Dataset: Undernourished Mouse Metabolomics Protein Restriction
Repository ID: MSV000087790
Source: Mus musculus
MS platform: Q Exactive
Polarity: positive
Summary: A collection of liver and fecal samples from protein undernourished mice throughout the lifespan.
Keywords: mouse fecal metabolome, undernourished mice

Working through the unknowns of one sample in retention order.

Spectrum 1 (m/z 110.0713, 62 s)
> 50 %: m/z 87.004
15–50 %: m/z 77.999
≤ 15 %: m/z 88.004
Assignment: The ion is C5H8N3+. This scan alone may not settle the call. Much of the strong signal is not assigned to this ion.

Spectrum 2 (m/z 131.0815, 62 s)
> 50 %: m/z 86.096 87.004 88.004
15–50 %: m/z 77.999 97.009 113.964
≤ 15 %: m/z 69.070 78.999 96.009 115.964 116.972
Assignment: Tentative composition C5H11N2O2+. This scan alone may not settle the call. Much of the strong signal is not assigned to this ion.

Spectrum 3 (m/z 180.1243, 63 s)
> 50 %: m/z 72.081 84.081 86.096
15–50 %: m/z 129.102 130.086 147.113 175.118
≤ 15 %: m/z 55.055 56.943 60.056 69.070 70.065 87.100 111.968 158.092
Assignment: Tentative composition C8H14N5+. This ion alone may not settle the call.
Peak formulas, by exact mass: 55.055 = C4H7+ | 69.070 = C5H9+ | 70.065 = C4H8N+ | 72.081 = C4H10N+ | 84.081 = C5H10N+ | 86.096 = C5H12N+

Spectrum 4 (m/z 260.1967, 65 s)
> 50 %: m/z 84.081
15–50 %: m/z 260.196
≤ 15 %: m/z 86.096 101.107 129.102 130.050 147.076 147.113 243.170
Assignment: Tentatively H-Lys-Leu-OH, CC(C)CC(NC(=O)C(N)CCCCN)C(=O)O or a related isomer (C12H25N3O3, [M+H]+). Class: Carboxylic acids and derivatives.
Chance of each structure for C12H25N3O3 [M+H]+: H-Lys-Leu-OH, CC(C)CC(NC(=O)C(N)CCCCN)C(=O)O 0.57 | Lysyl-Isoleucine, CCC(C)C(NC(=O)C(N)CCCCN)C(=O)O 0.04 | not listed 0.39
Peak formulas, by exact mass: 84.081 = C5H10N+ | 86.096 = C5H12N+ | 129.102 = C6H13N2O+ | 147.076 = C5H11N2O3+ | 147.113 = C6H15N2O2+ | 243.170 = C12H23N2O3+ | 260.196 = C12H26N3O3+ (precursor)

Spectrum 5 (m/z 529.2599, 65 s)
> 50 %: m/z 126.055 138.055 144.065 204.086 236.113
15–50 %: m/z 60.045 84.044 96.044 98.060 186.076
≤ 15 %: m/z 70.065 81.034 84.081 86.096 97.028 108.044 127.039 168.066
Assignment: Small ions: 168.066 C8H10NO3+, 144.065 C6H10NO3+, 138.055 C7H8NO2+, 127.039 C6H7O3+, 126.055 C6H8NO2+, 98.060 C5H8NO+, 97.028 C5H5O2+, 96.044 C5H6NO+, 86.096 C5H12N+, 84.044 C4H6NO+, 60.045 C2H6NO+. Often a marker: 84.044 (glutamate or glutamine fragment); isomers are possible. Tentative formulas, best first: C21H41N2O13+, score 0.28.

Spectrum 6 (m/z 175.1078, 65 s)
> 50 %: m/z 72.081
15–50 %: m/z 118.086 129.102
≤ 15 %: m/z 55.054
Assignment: [M+H]+ of C7H14N2O3; probably Gly-Val, CC(C)C(NC(=O)CN)C(=O)O or a near isomer. Class: Carboxylic acids and derivatives.
Chance of each structure for C7H14N2O3 [M+H]+: Gly-Val, CC(C)C(NC(=O)CN)C(=O)O 0.81 | not listed 0.19
Peak formulas, by exact mass: 55.054 = C4H7+ | 72.081 = C4H10N+ | 118.086 = C5H12NO2+ | 129.102 = C6H13N2O+

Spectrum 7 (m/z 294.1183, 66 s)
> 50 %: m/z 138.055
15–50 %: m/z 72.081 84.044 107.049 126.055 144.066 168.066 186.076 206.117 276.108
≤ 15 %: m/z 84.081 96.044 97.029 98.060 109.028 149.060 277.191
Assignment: [M+H]+ of C11H19NO8; best candidate, uncertain: N-Acetylmuramic Acid, CC(=O)NC1C(O)OC(CO)C(O)C1OC(C)C(=O)O.
Chance of each structure for C11H19NO8 [M+H]+: N-Acetylmuramic Acid, CC(=O)NC1C(O)OC(CO)C(O)C1OC(C)C(=O)O 0.85 | not listed 0.15
Peak formulas, by exact mass: 72.081 = C4H10N+ | 84.044 = C4H6NO+ | 84.081 = C5H10N+ | 96.044 = C5H6NO+ | 97.029 = C5H5O2+ | 98.060 = C5H8NO+ | 107.049 = C7H7O+ | 109.028 = C6H5O2+ | 126.055 = C6H8NO2+ | 138.055 = C7H8NO2+ | 144.066 = C6H10NO3+ | 168.066 = C8H10NO3+ | 186.076 = C8H12NO4+ | 276.108 = C11H18NO7+

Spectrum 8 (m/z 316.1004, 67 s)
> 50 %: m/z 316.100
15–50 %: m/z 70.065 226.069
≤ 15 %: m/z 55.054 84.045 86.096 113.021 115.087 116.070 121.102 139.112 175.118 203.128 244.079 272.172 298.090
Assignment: [M+Na]+ of C11H19NO8; best candidate, uncertain: N-Acetylmuramic Acid, CC(=O)NC1C(O)OC(CO)C(O)C1OC(C)C(=O)O.
Chance of each structure for C11H19NO8 [M+Na]+: N-Acetylmuramic Acid, CC(=O)NC1C(O)OC(CO)C(O)C1OC(C)C(=O)O 0.80 | not listed 0.20
Peak formulas, by exact mass: 55.054 = C4H7+ | 70.065 = C4H8N+ | 84.045 = C4H6NO+ | 86.096 = C5H12N+ | 113.021 = C3H6NaO3+ | 116.070 = C5H10NO2+ | 121.102 = C9H13+ | 139.112 = C9H15O+ | 203.128 = C10H19O4+ | 226.069 = C8H13NNaO5+ | 244.079 = C8H15NNaO6+ | 298.090 = C11H17NNaO7+ | 316.100 = C11H19NNaO8+ (precursor)

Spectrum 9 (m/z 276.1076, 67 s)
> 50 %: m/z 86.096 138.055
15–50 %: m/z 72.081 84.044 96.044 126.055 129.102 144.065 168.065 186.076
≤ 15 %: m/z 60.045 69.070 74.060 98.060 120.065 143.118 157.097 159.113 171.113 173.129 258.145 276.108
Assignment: [M+H-H2O]+ of C11H19NO8; best candidate, uncertain: N-Acetylmuramic Acid, CC(=O)NC1C(O)OC(CO)C(O)C1OC(C)C(=O)O. Class: Organooxygen compounds.
Chance of each structure: N-Acetylmuramic Acid, CC(=O)NC1C(O)OC(CO)C(O)C1OC(C)C(=O)O as [M+H-H2O]+ 0.69 | CC(O)=NC1C2OCC(O2)C(O)C1OC(C)C(=O)O as [M+H]+ 0.18 | not listed 0.13
Peak formulas, by exact mass: 60.045 = C2H6NO+ | 69.070 = C5H9+ | 72.081 = C4H10N+ | 74.060 = C3H8NO+ | 84.044 = C4H6NO+ | 86.096 = C5H12N+ | 96.044 = C5H6NO+ | 98.060 = C5H8NO+ | 120.065 = C4H10NO3+ | 126.055 = C6H8NO2+ | 138.055 = C7H8NO2+ | 144.065 = C6H10NO3+ | 168.065 = C8H10NO3+ | 186.076 = C8H12NO4+ | 276.108 = C11H18NO7+ (precursor)

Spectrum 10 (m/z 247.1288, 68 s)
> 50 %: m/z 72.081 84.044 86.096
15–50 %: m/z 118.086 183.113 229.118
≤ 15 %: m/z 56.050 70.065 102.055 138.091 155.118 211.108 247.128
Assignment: Tentatively H-glu-val-oh, CC(C)C(NC(=O)C(N)CCC(=O)O)C(=O)O or a related isomer (C10H18N2O5, [M+H]+).
Chance of each structure for C10H18N2O5 [M+H]+: H-glu-val-oh, CC(C)C(NC(=O)C(N)CCC(=O)O)C(=O)O 0.65 | gamma-glutamylvaline, CC(C)C(NC(=O)CCC(N)C(=O)O)C(=O)O 0.04 | not listed 0.31
Peak formulas, by exact mass: 72.081 = C4H10N+ | 84.044 = C4H6NO+ | 86.096 = C5H12N+ | 102.055 = C4H8NO2+ | 118.086 = C5H12NO2+ | 183.113 = C9H15N2O2+ | 211.108 = C10H15N2O3+ | 229.118 = C10H17N2O4+ | 247.128 = C10H19N2O5+ (precursor)

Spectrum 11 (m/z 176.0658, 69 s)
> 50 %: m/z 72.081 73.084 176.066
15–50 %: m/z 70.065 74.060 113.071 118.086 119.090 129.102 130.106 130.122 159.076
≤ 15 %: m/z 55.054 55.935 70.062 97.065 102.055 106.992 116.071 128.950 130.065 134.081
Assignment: The ion is C5H10N3O4+. May be an in-source fragment.

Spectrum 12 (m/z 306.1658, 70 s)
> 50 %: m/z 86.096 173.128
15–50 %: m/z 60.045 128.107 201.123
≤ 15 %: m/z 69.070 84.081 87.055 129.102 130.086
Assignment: Ion C12H24N3O6+, likely [M+H]+ of C12H23N3O6; structure open.
Chance of each structure for C12H23N3O6 [M+H]+: Ser-Leu-Ser, CC(C)CC(NC(=O)C(N)CO)C(=O)NC(CO)C(=O)O 0.16 | Ser-Ile-Ser, CCC(C)C(NC(=O)C(N)CO)C(=O)NC(CO)C(=O)O 0.04 | not listed 0.80
Peak formulas, by exact mass: 60.045 = C2H6NO+ | 84.081 = C5H10N+ | 86.096 = C5H12N+ | 87.055 = C3H7N2O+ | 128.107 = C7H14NO+ | 173.128 = C8H17N2O2+ | 201.123 = C9H17N2O3+

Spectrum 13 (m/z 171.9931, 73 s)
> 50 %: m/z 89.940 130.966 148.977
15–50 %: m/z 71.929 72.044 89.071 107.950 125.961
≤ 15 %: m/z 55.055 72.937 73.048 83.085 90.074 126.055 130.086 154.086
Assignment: Likely inorganic or metal-containing ion.

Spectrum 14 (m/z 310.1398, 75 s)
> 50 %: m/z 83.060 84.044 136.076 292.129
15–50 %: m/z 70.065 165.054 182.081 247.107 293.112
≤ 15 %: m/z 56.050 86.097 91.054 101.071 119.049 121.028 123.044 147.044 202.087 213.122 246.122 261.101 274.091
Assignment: [M+H]+ of C14H19N3O5; probably Gln-Tyr, NC(=O)CCC(N)C(=O)NC(Cc1ccc(O)cc1)C(=O)O or a near isomer.
Chance of each structure for C14H19N3O5 [M+H]+: Gln-Tyr, NC(=O)CCC(N)C(=O)NC(Cc1ccc(O)cc1)C(=O)O 0.71 | not listed 0.29
Peak formulas, by exact mass: 56.050 = C3H6N+ | 70.065 = C4H8N+ | 83.060 = C4H7N2+ | 84.044 = C4H6NO+ | 86.097 = C5H12N+ | 91.054 = C7H7+ | 101.071 = C4H9N2O+ | 119.049 = C8H7O+ | 121.028 = C7H5O2+ | 123.044 = C7H7O2+ | 136.076 = C8H10NO+ | 147.044 = C9H7O2+ | 165.054 = C9H9O3+ | 182.081 = C9H12NO3+ | 202.087 = C12H12NO2+ | 247.107 = C13H15N2O3+ | 292.129 = C14H18N3O4+ | 293.112 = C14H17N2O5+

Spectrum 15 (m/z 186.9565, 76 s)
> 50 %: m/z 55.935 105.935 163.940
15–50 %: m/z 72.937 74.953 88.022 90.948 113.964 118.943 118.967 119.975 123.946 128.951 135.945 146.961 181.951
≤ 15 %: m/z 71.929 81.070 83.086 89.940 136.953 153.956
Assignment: Likely inorganic or metal-containing ion.

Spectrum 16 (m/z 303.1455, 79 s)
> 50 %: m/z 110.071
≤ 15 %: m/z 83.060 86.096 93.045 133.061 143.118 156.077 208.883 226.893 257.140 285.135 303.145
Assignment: Tentatively Histidinyl-Phenylalanine, NC(Cc1cnc[nH]1)C(=O)NC(Cc1ccccc1)C(=O)O or a related isomer (C15H18N4O3, [M+H]+).
Chance of each structure for C15H18N4O3 [M+H]+: Histidinyl-Phenylalanine, NC(Cc1cnc[nH]1)C(=O)NC(Cc1ccccc1)C(=O)O 0.34 | Phe-his, NC(Cc1ccccc1)C(=O)NC(Cc1cnc[nH]1)C(=O)O 0.05 | not listed 0.61
Peak formulas, by exact mass: 83.060 = C4H7N2+ | 86.096 = C5H12N+ | 93.045 = C5H5N2+ | 110.071 = C5H8N3+ | 133.061 = C4H9N2O3+ | 143.118 = C7H15N2O+ | 156.077 = C6H10N3O2+ | 257.140 = C14H17N4O+ | 285.135 = C15H17N4O2+ | 303.145 = C15H19N4O3+ (precursor)

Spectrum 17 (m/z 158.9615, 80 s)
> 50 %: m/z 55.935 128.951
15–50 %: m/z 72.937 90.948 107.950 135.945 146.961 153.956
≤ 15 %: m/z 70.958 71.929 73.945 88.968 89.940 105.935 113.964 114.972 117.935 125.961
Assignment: Likely inorganic or metal-containing ion.

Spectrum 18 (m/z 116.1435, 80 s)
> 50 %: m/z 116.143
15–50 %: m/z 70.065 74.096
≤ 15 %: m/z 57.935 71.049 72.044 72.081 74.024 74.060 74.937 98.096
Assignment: Ion C7H18N+, likely [M+H]+ of C7H17N; structure open.

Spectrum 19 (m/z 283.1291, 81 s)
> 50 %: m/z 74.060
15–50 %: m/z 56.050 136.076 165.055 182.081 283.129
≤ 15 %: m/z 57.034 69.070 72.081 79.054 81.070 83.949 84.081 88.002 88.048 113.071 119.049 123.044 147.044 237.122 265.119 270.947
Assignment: [M+H]+ of C13H18N2O5; probably Thr-Tyr, CC(O)C(N)C(=O)NC(Cc1ccc(O)cc1)C(=O)O or a near isomer. Class: Carboxylic acids and derivatives.
Chance of each structure for C13H18N2O5 [M+H]+: Thr-Tyr, CC(O)C(N)C(=O)NC(Cc1ccc(O)cc1)C(=O)O 0.75 | not listed 0.25
Peak formulas, by exact mass: 56.050 = C3H6N+ | 69.070 = C5H9+ | 74.060 = C3H8NO+ | 113.071 = C5H9N2O+ | 119.049 = C8H7O+ | 123.044 = C7H7O2+ | 136.076 = C8H10NO+ | 147.044 = C9H7O2+ | 165.055 = C9H9O3+ | 182.081 = C9H12NO3+ | 265.119 = C13H17N2O4+ | 283.129 = C13H19N2O5+ (precursor)

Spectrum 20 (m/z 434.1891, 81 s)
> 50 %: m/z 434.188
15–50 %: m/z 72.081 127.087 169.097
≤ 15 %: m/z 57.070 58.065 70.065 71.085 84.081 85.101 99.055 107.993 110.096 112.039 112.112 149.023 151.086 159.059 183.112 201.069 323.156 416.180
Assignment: Tentative composition C17H32N5O4S2+.
Peak formulas, by exact mass: 57.070 = C4H9+ | 58.065 = C3H8N+ | 70.065 = C4H8N+ | 71.085 = C5H11+ | 72.081 = C4H10N+ | 84.081 = C5H10N+ | 85.101 = C6H13+ | 99.055 = C4H7N2O+ | 107.993 = C2H6NS2+ | 110.096 = C7H12N+ | 112.039 = C5H6NO2+ | 112.112 = C7H14N+ | 127.087 = C6H11N2O+ | 149.023 = C8H5O3+ | 151.086 = C8H11N2O+ | 159.059 = C6H11N2OS+ | 169.097 = C8H13N2O2+ | 183.112 = C9H15N2O2+ | 323.156 = C12H27N4O2S2+ | 416.180 = C17H30N5O3S2+ | 434.188 = C17H32N5O4S2+ (precursor)

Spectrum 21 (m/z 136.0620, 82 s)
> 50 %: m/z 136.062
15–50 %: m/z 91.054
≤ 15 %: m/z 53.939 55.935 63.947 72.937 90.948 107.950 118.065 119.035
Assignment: The ion is C5H6N5+.

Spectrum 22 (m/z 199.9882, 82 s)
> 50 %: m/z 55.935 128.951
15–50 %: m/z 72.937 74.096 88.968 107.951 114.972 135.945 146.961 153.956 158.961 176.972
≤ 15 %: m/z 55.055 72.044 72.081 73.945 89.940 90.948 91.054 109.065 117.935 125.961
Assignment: Likely inorganic or metal-containing ion.
